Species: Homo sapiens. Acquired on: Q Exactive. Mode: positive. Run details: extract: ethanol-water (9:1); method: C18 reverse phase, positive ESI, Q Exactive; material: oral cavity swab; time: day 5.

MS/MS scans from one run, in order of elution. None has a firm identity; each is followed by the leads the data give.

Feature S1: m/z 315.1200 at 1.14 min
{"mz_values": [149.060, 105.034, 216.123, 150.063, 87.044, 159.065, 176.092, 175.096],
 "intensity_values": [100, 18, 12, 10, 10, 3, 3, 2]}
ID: [M+H]+ of C18H18O5, probably Diethylene glycol dibenzoate, O=C(OCCOCCOC(=O)c1ccccc1)c1ccccc1. (p = 0.82).
Assigned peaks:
- 149.060: C9H9O2+ (piece *CCOC(=O)c1ccccc1)
- 105.034: C7H5O+ benzoyl
- 87.044: C4H7O2+
Structure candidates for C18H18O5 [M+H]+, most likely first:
- Diethylene glycol dibenzoate, O=C(OCCOCCOC(=O)c1ccccc1)c1ccccc1 (0.82)
- none of these (0.18)

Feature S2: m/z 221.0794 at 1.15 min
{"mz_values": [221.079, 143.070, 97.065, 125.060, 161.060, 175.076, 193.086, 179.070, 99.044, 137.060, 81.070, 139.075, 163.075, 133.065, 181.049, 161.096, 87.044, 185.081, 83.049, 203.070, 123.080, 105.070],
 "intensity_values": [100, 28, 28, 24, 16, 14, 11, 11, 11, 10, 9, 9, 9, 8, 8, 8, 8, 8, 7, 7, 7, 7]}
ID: Tentative composition C10H14NaO4+. (p = 0.61).
Assigned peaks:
- 221.079: precursor
- 185.081: C9H13O4+
- 179.070: C10H11O3+
- 163.075: C10H11O2+
- 161.060: C10H9O2+
- 143.070: C7H11O3+
- 139.075: C8H11O2+
- 137.060: C8H9O2+
- 133.065: C9H9O+
- 125.060: C7H9O2+
- 105.070: C8H9+
- 99.044: C5H7O2+
- 97.065: C6H9O+
- 87.044: C4H7O2+
- 83.049: C5H7O+
- 81.070: C6H9+
Structure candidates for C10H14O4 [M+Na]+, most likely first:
- 3,4-diacetylhexane-2,5-dione, CC(=O)C(C(C)=O)C(C(C)=O)C(C)=O (0.10)
- none of these (0.90)

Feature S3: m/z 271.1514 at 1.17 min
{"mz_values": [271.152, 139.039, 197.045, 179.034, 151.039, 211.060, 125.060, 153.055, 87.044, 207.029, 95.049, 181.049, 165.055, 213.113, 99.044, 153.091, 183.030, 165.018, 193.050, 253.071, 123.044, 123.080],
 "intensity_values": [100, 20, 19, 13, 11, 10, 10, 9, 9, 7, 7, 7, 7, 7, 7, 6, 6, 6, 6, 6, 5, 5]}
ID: Tentative composition C12H24NaO5+.

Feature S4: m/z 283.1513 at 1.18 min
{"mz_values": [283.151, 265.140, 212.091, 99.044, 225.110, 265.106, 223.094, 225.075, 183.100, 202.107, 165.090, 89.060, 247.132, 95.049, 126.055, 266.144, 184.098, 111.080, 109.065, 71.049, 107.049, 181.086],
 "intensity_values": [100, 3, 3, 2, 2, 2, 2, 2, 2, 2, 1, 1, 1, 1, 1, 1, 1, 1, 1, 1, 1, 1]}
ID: Likely formula C13H24O5 ([M+Na]+, ion C13H24NaO5+). This scan alone may not settle the call. (p = 0.81).
Assigned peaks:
- 283.151: precursor
- 265.140: C13H22NaO4+
- 225.110: C10H18NaO4+
- 223.094: C10H16NaO4+
- 183.100: C8H16NaO3+
- 181.086: C10H13O3+
- 165.090: C10H13O2+
- 111.080: C7H11O+
- 109.065: C7H9O+
- 107.049: C7H7O+
- 99.044: C5H7O2+
- 95.049: C6H7O+
- 89.060: C4H9O2+
- 71.049: C4H7O+

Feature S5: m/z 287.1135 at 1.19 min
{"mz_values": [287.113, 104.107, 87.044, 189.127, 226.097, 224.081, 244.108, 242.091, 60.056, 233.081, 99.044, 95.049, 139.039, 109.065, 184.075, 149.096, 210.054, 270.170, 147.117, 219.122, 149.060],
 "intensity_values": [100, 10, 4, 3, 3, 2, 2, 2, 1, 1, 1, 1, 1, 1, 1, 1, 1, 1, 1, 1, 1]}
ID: Tentative composition C14H15N4O3+. (p = 0.58).
Assigned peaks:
- 287.113: precursor
- 244.108: C13H14N3O2+
- 242.091: C13H12N3O2+
- 233.081: C11H11N3O3+•
- 226.097: C13H12N3O+
- 224.081: C13H10N3O+
- 210.054: C13H8NO2+
- 189.127: C11H15N3+•
- 184.075: C12H10NO+
- 149.060: C9H9O2+
- 147.117: C11H15+
- 139.039: C7H7O3+
- 109.065: C7H9O+
- 99.044: C5H7O2+
- 95.049: C6H7O+
- 87.044: C4H7O2+

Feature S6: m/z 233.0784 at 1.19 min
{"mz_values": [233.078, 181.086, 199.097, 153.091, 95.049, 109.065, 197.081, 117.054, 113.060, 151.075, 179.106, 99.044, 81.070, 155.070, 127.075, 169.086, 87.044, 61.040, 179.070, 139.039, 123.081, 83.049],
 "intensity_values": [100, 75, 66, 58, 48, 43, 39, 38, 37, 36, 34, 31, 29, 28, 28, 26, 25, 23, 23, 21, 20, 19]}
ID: Likely formula C11H14O4 ([M+Na]+, ion C11H14NaO4+). (p = 0.74).
Assigned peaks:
- 233.078: precursor
- 197.081: C10H13O4+
- 181.086: C10H13O3+
- 179.070: C10H11O3+
- 169.086: C9H13O3+
- 155.070: C8H11O3+
- 153.091: C9H13O2+
- 151.075: C9H11O2+
- 139.039: C7H7O3+
- 127.075: C7H11O2+
- 117.054: C5H9O3+
- 113.060: C6H9O2+
- 109.065: C7H9O+
- 99.044: C5H7O2+
- 95.049: C6H7O+
- 87.044: C4H7O2+
- 83.049: C5H7O+
- 81.070: C6H9+

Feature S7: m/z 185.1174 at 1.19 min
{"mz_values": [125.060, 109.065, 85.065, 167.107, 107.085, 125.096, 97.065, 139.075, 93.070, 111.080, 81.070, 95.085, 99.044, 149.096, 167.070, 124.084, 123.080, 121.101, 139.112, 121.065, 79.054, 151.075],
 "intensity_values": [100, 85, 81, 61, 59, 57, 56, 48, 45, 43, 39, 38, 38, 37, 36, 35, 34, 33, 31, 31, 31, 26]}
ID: Likely formula C10H16O3 ([M+H]+, ion C10H17O3+). (p = 0.77).
Assigned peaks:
- 167.107: C10H15O2+
- 151.075: C9H11O2+
- 139.112: C9H15O+
- 139.075: C8H11O2+
- 125.060: C7H9O2+
- 121.065: C8H9O+
- 111.080: C7H11O+
- 109.065: C7H9O+
- 107.085: C8H11+
- 99.044: C5H7O2+
- 97.065: C6H9O+
- 95.085: C7H11+
- 93.070: C7H9+
- 85.065: C5H9O+
- 81.070: C6H9+
- 79.054: C6H7+

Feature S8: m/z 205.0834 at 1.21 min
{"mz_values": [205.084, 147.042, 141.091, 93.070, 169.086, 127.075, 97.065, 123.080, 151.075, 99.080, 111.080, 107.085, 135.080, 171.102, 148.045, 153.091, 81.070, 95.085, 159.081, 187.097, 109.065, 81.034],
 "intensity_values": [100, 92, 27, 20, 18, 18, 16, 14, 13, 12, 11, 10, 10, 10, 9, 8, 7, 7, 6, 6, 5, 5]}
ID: Ion formula C10H14NaO3+; adduct and structure open. This scan alone may not settle the call. (p = 0.92).
Assigned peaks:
- 205.084: precursor
- 169.086: C9H13O3+
- 153.091: C9H13O2+
- 151.075: C9H11O2+
- 147.042: C7H8NaO2+
- 141.091: C8H13O2+
- 127.075: C7H11O2+
- 111.080: C7H11O+
- 109.065: C7H9O+
- 107.085: C8H11+
- 99.080: C6H11O+
- 97.065: C6H9O+
- 95.085: C7H11+
- 93.070: C7H9+
- 81.070: C6H9+
- 81.034: C5H5O+

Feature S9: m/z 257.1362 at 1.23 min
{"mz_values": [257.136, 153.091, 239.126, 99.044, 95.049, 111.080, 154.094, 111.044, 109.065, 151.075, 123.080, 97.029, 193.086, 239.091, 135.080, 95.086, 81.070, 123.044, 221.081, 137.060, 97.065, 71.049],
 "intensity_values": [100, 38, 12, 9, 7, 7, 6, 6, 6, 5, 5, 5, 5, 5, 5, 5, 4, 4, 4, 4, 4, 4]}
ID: Tentative composition C11H22NaO5+. (p = 0.64).
Assigned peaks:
- 257.136: precursor
- 239.126: C11H20NaO4+
- 153.091: C9H13O2+
- 151.075: C9H11O2+
- 137.060: C8H9O2+
- 123.044: C7H7O2+
- 111.080: C7H11O+
- 111.044: C6H7O2+
- 109.065: C7H9O+
- 99.044: C5H7O2+
- 97.065: C6H9O+
- 97.029: C5H5O2+
- 95.086: C7H11+
- 95.049: C6H7O+
- 81.070: C6H9+
- 71.049: C4H7O+

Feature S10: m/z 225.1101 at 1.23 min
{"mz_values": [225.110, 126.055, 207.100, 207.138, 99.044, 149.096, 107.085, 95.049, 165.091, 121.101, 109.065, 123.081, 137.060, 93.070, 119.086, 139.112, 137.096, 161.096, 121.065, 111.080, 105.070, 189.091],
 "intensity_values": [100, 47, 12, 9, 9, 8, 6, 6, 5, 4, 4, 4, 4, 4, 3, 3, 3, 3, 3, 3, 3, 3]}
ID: Tentative composition C10H18NaO4+. This scan alone may not settle the call.

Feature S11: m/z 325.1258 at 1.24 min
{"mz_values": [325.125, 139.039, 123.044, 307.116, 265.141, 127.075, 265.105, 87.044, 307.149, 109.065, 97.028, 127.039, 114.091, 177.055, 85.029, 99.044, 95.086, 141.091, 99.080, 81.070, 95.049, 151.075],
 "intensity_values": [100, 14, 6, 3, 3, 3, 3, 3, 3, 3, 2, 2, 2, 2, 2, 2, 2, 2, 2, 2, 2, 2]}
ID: Tentative composition C14H22NaO7+. (p = 0.60).
Assigned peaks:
- 325.125: precursor
- 307.116: C14H20NaO6+
- 265.105: C12H18NaO5+
- 177.055: C10H9O3+
- 151.075: C9H11O2+
- 141.091: C8H13O2+
- 139.039: C7H7O3+
- 127.075: C7H11O2+
- 127.039: C6H7O3+
- 123.044: C7H7O2+
- 109.065: C7H9O+
- 99.080: C6H11O+
- 99.044: C5H7O2+
- 97.028: C5H5O2+
- 95.086: C7H11+
- 95.049: C6H7O+
- 87.044: C4H7O2+
- 85.029: C4H5O2+
- 81.070: C6H9+

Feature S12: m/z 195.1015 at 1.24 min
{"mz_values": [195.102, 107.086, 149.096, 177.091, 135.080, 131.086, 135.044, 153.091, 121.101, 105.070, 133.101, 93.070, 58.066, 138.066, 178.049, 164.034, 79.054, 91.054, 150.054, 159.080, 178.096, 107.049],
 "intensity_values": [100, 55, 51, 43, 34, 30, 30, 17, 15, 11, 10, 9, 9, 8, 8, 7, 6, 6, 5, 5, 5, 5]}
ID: Likely formula C11H14O3 ([M+H]+, ion C11H15O3+). (p = 0.82).
Assigned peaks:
- 195.102: precursor
- 177.091: C11H13O2+
- 159.080: C11H11O+
- 153.091: C9H13O2+
- 135.044: C8H7O2+
- 133.101: C10H13+
- 131.086: C10H11+
- 107.086: C8H11+
- 107.049: C7H7O+
- 105.070: C8H9+
- 93.070: C7H9+
- 91.054: C7H7+
- 79.054: C6H7+

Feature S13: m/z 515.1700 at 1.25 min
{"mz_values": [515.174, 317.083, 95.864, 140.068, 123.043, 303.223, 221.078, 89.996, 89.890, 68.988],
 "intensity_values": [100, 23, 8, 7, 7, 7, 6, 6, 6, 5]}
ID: Tentative composition C21H32NaO13+. This scan alone may not settle the call.

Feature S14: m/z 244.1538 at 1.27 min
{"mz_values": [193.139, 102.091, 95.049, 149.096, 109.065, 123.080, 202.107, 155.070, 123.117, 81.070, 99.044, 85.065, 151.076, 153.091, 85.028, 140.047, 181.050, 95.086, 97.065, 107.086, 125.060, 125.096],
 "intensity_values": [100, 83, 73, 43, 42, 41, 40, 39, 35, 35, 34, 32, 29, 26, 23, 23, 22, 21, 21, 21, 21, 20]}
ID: Ion formula C12H22NO4+; adduct and structure open. (p = 0.99).
Assigned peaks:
- 202.107: C9H16NO4+
- 155.070: C8H11O3+
- 153.091: C9H13O2+
- 151.076: C9H11O2+
- 140.047: C7H8O3+•
- 125.060: C7H9O2+
- 123.117: C9H15+
- 109.065: C7H9O+
- 107.086: C8H11+
- 99.044: C5H7O2+
- 97.065: C6H9O+
- 95.086: C7H11+
- 95.049: C6H7O+
- 85.065: C5H9O+
- 85.028: C4H5O2+
- 81.070: C6H9+

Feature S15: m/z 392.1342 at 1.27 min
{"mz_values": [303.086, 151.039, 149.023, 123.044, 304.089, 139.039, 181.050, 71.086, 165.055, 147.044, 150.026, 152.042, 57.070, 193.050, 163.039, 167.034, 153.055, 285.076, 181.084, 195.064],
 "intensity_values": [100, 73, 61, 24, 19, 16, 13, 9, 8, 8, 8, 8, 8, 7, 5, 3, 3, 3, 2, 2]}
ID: Likely formula C19H18O8 ([M+NH4]+, ion C19H22NO8+). (p = 0.88).
Assigned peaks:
- 303.086: C16H15O6+
- 193.050: C10H9O4+
- 181.050: C9H9O4+
- 165.055: C9H9O3+
- 163.039: C9H7O3+
- 151.039: C8H7O3+
- 149.023: C8H5O3+
- 147.044: C9H7O2+
- 139.039: C7H7O3+
- 123.044: C7H7O2+
- 71.086: C5H11+
- 57.070: C4H9+

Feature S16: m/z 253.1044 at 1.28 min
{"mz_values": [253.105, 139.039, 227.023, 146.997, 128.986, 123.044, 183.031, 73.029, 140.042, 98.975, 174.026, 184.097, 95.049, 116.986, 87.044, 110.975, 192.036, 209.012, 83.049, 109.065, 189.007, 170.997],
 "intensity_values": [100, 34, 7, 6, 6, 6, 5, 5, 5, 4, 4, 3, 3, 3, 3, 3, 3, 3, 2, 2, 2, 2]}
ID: Likely formula C11H18O5 ([M+Na]+, ion C11H18NaO5+). (p = 0.86).
Assigned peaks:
- 253.105: precursor
- 139.039: C7H7O3+
- 123.044: C7H7O2+
- 109.065: C7H9O+
- 95.049: C6H7O+
- 87.044: C4H7O2+
- 83.049: C5H7O+
- 73.029: C3H5O2+

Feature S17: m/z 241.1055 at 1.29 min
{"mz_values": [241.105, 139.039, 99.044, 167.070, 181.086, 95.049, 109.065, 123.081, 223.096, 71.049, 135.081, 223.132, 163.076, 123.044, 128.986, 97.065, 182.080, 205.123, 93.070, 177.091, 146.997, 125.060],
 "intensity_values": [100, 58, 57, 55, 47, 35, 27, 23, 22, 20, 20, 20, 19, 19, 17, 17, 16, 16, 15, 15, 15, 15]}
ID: Candidate ion formulas, none certain: C12H17O5+ (score 0.78, explains 80%). The first would be C12H16O5 as [M+H]+. Under C12H17O5+: peaks explained: 223.096 C12H15O4+, 181.086 C10H13O3+, 177.091 C11H13O2+, 167.070 C9H11O3+, 163.076 C10H11O2+, 139.039 C7H7O3+, 125.060 C7H9O2+, 123.044 C7H7O2+, 109.065 C7H9O+, 99.044 C5H7O2+, 97.065 C6H9O+, 95.049 C6H7O+, 93.070 C7H9+, 71.049 C4H7O+.

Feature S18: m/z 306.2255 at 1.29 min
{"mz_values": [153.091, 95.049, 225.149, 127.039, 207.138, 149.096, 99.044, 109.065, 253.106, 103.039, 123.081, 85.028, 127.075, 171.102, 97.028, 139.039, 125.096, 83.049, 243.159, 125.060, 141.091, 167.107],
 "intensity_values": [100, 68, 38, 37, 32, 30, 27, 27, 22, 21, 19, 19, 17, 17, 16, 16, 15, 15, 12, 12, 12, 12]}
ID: Tentative composition C15H32NO5+. (p = 0.69).
Assigned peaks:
- 243.159: C13H23O4+
- 225.149: C13H21O3+
- 207.138: C13H19O2+
- 167.107: C10H15O2+
- 153.091: C9H13O2+
- 141.091: C8H13O2+
- 139.039: C7H7O3+
- 127.075: C7H11O2+
- 127.039: C6H7O3+
- 125.060: C7H9O2+
- 109.065: C7H9O+
- 103.039: C4H7O3+
- 99.044: C5H7O2+
- 97.028: C5H5O2+
- 95.049: C6H7O+
- 85.028: C4H5O2+
- 83.049: C5H7O+

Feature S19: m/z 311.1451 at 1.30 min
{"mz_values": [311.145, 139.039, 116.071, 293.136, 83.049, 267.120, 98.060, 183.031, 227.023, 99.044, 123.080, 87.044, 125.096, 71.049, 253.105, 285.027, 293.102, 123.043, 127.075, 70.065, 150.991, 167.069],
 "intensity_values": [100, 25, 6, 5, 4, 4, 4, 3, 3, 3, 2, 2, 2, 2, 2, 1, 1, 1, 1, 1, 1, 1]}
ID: Tentative composition C14H24NaO6+. This scan alone may not settle the call. (p = 0.73).
Assigned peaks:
- 311.145: precursor
- 293.136: C14H22NaO5+
- 267.120: C12H20NaO5+
- 253.105: C11H18NaO5+
- 167.069: C9H11O3+
- 139.039: C7H7O3+
- 127.075: C7H11O2+
- 123.043: C7H7O2+
- 99.044: C5H7O2+
- 87.044: C4H7O2+
- 83.049: C5H7O+
- 71.049: C4H7O+

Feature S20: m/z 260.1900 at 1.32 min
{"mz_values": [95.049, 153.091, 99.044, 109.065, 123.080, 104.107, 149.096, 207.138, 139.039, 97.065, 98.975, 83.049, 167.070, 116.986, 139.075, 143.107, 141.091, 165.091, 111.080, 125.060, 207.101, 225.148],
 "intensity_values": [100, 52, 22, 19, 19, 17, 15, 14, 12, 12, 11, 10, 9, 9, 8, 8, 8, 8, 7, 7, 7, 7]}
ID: Unknown.

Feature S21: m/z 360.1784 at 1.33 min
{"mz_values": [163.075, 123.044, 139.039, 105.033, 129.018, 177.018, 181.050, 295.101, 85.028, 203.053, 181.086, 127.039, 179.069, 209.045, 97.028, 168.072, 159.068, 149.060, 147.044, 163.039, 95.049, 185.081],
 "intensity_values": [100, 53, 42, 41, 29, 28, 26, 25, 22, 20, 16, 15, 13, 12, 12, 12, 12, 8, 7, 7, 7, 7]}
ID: Likely formula C20H22O5 ([M+NH4]+, ion C20H26NO5+). Likely class: Benzene and substituted derivatives. This scan alone may not settle the call. (p = 0.84).
Assigned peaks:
- 209.045: C10H9O5+
- 185.081: C9H13O4+
- 181.086: C10H13O3+
- 181.050: C9H9O4+
- 177.018: C9H5O4+
- 163.075: C10H11O2+
- 163.039: C9H7O3+
- 159.068: C10H9NO+•
- 149.060: C9H9O2+
- 147.044: C9H7O2+
- 139.039: C7H7O3+
- 129.018: C5H5O4+
- 127.039: C6H7O3+
- 123.044: C7H7O2+
- 105.033: C7H5O+
- 97.028: C5H5O2+
- 95.049: C6H7O+
- 85.028: C4H5O2+
Structure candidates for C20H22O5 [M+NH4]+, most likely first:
- Di(propylene glycol) dibenzoate, CC(COCC(C)OC(=O)c1ccccc1)OC(=O)c1ccccc1 (0.27)
- 2-(2-benzoyloxypropoxy)propyl benzoate, CC(COC(=O)c1ccccc1)OCC(C)OC(=O)c1ccccc1 (0.11)
- 3-(3-benzoyloxypropoxy)propyl benzoate, O=C(OCCCOCCCOC(=O)c1ccccc1)c1ccccc1 (0.07)
- 2-(1-benzoyloxypropan-2-yloxy)propyl benzoate, CC(COC(=O)c1ccccc1)OC(C)COC(=O)c1ccccc1 (0.06)
- none of these (0.49)

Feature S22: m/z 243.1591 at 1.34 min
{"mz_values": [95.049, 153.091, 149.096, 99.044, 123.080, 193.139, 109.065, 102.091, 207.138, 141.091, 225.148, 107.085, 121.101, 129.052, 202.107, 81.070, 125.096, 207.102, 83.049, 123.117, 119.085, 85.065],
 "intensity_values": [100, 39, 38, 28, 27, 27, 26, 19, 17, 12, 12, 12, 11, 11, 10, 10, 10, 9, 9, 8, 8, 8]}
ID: Likely formula C13H22O4 ([M+H]+, ion C13H23O4+). (p = 0.90).
Assigned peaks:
- 225.148: C13H21O3+
- 207.138: C13H19O2+
- 153.091: C9H13O2+
- 141.091: C8H13O2+
- 123.117: C9H15+
- 119.085: C9H11+
- 109.065: C7H9O+
- 107.085: C8H11+
- 99.044: C5H7O2+
- 95.049: C6H7O+
- 85.065: C5H9O+
- 83.049: C5H7O+
- 81.070: C6H9+
